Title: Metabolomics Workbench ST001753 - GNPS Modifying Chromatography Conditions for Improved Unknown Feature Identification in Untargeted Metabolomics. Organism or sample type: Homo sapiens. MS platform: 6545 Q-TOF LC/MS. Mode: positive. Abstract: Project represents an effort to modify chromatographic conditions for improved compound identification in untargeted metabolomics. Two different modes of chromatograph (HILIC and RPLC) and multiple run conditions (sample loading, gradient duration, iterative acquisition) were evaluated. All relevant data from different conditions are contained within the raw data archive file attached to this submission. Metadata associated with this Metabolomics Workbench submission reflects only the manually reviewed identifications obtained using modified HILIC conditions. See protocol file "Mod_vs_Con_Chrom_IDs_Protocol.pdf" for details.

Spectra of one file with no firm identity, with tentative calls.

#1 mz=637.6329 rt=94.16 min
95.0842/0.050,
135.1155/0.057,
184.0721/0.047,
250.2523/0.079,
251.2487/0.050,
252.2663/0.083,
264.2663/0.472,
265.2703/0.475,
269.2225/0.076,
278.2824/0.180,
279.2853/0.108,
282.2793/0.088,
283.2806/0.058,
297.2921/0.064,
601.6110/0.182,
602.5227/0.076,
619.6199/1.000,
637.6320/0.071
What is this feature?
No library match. No formula scored well. Neutral losses: H2O to 619.6199, 2 H2O to 601.6110.

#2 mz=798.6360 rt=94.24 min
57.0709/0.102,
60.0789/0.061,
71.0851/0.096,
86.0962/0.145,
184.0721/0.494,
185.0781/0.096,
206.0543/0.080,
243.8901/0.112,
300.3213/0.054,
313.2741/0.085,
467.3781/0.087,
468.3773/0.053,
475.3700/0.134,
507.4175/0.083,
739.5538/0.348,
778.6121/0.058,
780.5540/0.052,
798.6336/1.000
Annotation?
Likely the lipid PC O-38:3 (C46H88NO7P, [M+H]+).

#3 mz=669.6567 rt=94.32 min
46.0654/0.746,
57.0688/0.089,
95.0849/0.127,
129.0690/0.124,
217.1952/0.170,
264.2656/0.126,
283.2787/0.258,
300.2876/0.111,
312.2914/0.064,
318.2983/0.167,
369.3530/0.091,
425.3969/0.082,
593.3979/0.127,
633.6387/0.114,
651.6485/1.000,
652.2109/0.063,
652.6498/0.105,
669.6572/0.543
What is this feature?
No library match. No formula scored well. Neutral losses: H2O to 651.6485, 2 H2O to 633.6387. Low-mass fragments fit 95.0849 C7H11+, 57.0688 C4H9+, 46.0654 C2H8N+.

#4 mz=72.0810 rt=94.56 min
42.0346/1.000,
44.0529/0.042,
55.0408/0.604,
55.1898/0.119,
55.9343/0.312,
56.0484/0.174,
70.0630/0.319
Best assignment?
C4H10N+; most likely C4H9N as [M+H]+. No structure assigned.

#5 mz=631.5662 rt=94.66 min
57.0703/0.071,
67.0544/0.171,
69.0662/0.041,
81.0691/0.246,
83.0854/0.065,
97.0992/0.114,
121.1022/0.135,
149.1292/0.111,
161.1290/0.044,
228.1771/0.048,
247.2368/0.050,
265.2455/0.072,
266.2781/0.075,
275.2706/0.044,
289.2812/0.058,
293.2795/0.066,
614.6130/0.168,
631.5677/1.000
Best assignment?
Ion formula C41H75O4+; adduct and structure open.

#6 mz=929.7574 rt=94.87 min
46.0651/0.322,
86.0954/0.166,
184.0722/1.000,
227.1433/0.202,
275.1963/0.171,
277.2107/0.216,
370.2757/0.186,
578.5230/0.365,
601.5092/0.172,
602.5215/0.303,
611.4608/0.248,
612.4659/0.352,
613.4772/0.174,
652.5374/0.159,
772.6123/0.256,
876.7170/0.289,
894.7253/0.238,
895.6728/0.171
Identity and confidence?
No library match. No formula scored well. Neutral losses: H2O + NH3 to 894.7253. Low-mass fragments fit 86.0954 C5H12N+, 46.0651 C2H8N+.

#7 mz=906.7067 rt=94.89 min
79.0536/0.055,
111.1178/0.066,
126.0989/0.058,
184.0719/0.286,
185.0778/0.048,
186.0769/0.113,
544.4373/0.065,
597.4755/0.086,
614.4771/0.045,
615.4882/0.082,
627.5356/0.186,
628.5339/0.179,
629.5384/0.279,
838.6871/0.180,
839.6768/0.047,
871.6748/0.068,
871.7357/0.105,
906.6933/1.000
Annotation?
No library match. No formula scored well. Low-mass fragments fit 111.1178 C8H15+.

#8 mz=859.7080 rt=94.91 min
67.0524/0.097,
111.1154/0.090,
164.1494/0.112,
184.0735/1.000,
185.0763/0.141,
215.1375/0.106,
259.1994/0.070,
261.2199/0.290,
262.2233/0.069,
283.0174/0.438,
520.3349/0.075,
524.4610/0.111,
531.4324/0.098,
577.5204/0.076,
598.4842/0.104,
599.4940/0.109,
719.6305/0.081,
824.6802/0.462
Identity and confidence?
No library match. No formula scored well. Low-mass fragments fit 111.1154 C8H15+.

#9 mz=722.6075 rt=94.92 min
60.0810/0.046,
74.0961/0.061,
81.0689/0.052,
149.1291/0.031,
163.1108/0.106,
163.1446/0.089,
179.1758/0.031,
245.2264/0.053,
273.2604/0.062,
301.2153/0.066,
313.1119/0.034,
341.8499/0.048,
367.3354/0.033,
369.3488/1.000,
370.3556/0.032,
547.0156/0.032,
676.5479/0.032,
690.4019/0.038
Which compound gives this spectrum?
Tentatively the lipid CE 20:4;O2 (C47H76O4, [M+NH4]+).
Fragment ions: m/z 81.0689 C6H9+ | m/z 163.1108 C11H15O+ | m/z 245.2264 C18H29+ | m/z 301.2153 C20H29O2+ | m/z 369.3488 C27H45+

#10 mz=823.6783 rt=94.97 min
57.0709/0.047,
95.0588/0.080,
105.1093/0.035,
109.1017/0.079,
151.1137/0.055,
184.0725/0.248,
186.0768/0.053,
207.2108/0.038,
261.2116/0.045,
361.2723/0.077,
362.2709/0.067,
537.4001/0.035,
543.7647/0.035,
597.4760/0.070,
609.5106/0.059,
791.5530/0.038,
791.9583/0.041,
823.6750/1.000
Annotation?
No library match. No formula scored well. Low-mass fragments fit 109.1017 C8H13+, 57.0709 C4H9+.

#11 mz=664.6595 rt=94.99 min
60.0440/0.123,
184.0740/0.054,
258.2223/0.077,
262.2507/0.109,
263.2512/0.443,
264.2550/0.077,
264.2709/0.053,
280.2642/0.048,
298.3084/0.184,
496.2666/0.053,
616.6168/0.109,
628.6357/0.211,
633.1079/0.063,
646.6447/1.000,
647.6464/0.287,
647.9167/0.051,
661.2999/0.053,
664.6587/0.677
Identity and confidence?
C43H86NO3+; most likely C43H85NO3 as [M+H]+. No structure assigned.
Fragment ions: m/z 60.0440 C2H6NO+ | m/z 258.2223 C18H28N+ | m/z 262.2507 C18H32N+ | m/z 280.2642 C18H34NO+ | m/z 298.3084 C19H40NO+ | m/z 628.6357 C43H82NO+ loss of 2 H2O | m/z 646.6447 C43H84NO2+ loss of H2O | m/z 664.6587 C43H86NO3+ precursor

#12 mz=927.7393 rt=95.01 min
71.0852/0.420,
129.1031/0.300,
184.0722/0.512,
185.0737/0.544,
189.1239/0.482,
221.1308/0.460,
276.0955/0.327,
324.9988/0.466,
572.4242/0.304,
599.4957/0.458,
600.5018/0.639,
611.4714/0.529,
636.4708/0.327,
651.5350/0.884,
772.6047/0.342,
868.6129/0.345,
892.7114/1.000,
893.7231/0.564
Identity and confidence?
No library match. No formula scored well. Low-mass fragments fit 129.1031 C6H13N2O+, 71.0852 C5H11+.

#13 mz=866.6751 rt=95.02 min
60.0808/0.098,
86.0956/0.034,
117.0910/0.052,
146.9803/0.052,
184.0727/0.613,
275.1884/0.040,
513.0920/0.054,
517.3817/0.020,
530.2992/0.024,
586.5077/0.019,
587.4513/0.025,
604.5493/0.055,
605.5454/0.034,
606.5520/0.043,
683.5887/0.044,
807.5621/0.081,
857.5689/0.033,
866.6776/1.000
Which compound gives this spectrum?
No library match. No formula scored well. Low-mass fragments fit 86.0956 C5H12N+, 60.0808 C3H10N+.

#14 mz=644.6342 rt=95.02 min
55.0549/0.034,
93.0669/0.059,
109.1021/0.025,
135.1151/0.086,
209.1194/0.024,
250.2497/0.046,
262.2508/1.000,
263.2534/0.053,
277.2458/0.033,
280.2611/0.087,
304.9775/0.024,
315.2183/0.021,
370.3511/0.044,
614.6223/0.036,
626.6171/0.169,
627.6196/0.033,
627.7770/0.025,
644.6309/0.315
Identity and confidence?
Tentatively the lipid Cer 43:2;O2 (C43H83NO3, [M+H-H2O]+).
Fragment ions: m/z 262.2508 C18H32N+ | m/z 280.2611 C18H34NO+ | m/z 626.6171 C43H80NO+ loss of H2O | m/z 644.6309 C43H82NO2+ precursor

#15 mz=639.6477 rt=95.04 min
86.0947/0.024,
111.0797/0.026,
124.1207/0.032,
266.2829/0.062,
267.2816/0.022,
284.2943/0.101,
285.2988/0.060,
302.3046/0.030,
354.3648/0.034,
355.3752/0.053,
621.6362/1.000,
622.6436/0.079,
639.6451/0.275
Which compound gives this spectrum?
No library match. Formula candidates: C45H83O+, score 0.47. Neutral losses: H2O to 621.6362.

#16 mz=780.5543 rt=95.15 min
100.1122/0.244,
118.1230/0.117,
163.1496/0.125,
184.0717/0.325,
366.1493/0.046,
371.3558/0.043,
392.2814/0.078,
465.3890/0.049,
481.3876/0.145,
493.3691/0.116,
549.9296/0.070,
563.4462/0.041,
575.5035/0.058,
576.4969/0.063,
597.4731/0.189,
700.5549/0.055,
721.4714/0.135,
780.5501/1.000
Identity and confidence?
Likely the lipid PC 36:5 (C44H78NO8P, [M+H]+).
Fragment ions: m/z 100.1122 C6H14N+ | m/z 118.1230 C6H16NO+ | m/z 184.0717 C5H15NO4P+ | m/z 392.2814 C23H38NO4+ | m/z 481.3876 C29H53O5+ | m/z 575.5035 C37H67O4+ | m/z 576.4969 C36H66NO4+ | m/z 780.5501 C44H79NO8P+ precursor

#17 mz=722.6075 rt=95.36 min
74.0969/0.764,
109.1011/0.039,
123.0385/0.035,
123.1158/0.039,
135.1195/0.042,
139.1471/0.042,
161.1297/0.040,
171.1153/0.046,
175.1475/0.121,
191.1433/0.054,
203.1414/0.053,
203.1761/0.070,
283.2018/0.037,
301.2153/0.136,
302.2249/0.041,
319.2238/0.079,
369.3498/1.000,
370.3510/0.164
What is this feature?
Tentative composition C47H80NO4+.
Fragment ions: m/z 139.1471 C10H19+ | m/z 171.1153 C13H15+ | m/z 175.1475 C13H19+ | m/z 191.1433 C13H19O+ | m/z 203.1414 C14H19O+ | m/z 301.2153 C20H29O2+ | m/z 319.2238 C20H31O3+ | m/z 369.3498 C27H45+

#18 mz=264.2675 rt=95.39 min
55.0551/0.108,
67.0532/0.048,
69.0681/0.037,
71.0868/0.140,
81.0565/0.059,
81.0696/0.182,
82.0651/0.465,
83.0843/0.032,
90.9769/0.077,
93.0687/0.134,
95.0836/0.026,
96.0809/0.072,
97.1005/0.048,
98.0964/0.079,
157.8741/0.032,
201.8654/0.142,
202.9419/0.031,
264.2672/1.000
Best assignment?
Tentative composition C18H34N+.
Fragment ions: m/z 55.0551 C4H7+ | m/z 67.0532 C5H7+ loss of C13H27N | m/z 81.0696 C6H9+ loss of C12H25N | m/z 82.0651 C5H8N+ loss of C13H26 | m/z 83.0843 C6H11+ loss of C12H23N | m/z 93.0687 C7H9+ loss of C11H25N | m/z 96.0809 C6H10N+ loss of C12H24 | m/z 97.1005 C7H13+ loss of C11H21N | m/z 98.0964 C6H12N+ loss of C12H22 | m/z 264.2672 C18H34N+ precursor

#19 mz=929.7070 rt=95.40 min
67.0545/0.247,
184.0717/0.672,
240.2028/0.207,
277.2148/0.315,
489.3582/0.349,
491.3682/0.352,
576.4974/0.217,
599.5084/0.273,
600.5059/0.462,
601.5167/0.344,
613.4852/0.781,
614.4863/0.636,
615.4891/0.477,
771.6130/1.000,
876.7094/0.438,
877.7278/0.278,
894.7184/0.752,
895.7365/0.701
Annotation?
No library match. No formula scored well. Low-mass fragments fit 67.0545 C5H7+.

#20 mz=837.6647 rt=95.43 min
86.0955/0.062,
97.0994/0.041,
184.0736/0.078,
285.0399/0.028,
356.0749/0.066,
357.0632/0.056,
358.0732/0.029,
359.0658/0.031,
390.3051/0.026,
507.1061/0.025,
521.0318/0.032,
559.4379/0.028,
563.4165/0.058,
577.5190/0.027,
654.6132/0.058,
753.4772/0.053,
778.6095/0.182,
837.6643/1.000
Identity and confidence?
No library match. No formula scored well. Low-mass fragments fit 86.0955 C5H12N+.

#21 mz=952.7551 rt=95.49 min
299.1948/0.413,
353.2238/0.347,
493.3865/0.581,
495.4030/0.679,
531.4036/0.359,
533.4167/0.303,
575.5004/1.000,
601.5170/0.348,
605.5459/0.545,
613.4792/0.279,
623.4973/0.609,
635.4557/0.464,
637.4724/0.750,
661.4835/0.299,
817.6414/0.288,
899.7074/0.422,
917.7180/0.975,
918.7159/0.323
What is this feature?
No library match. No formula scored well. Neutral losses: H2O + NH3 to 917.7180.

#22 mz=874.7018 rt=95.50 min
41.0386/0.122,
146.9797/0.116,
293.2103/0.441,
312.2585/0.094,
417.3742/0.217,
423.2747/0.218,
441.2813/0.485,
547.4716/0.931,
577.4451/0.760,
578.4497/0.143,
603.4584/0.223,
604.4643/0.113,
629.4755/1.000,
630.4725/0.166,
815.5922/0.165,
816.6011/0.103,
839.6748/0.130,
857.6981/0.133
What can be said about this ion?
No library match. No formula scored well. Low-mass fragments fit 41.0386 C3H5+.

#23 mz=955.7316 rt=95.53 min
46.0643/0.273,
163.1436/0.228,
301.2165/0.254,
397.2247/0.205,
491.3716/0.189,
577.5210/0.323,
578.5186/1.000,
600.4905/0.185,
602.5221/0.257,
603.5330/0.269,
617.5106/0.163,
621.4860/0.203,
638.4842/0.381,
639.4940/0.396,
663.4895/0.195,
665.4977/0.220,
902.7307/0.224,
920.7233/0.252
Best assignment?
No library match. No formula scored well. Low-mass fragments fit 46.0643 C2H8N+.

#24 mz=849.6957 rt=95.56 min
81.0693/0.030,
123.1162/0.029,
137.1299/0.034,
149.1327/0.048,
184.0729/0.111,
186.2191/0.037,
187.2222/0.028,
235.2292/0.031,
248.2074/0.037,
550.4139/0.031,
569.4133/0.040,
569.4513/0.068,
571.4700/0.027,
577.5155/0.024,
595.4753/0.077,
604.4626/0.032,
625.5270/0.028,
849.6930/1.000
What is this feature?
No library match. No formula scored well. Low-mass fragments fit 149.1327 C11H17+, 123.1162 C9H15+, 81.0693 C6H9+.

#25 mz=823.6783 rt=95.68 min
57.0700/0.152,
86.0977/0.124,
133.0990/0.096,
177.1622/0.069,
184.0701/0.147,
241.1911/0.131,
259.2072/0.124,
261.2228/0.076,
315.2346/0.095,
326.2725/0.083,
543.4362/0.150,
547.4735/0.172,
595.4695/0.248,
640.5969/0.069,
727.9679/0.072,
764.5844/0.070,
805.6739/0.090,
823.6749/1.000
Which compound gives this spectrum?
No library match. No formula scored well. Low-mass fragments fit 57.0700 C4H9+.
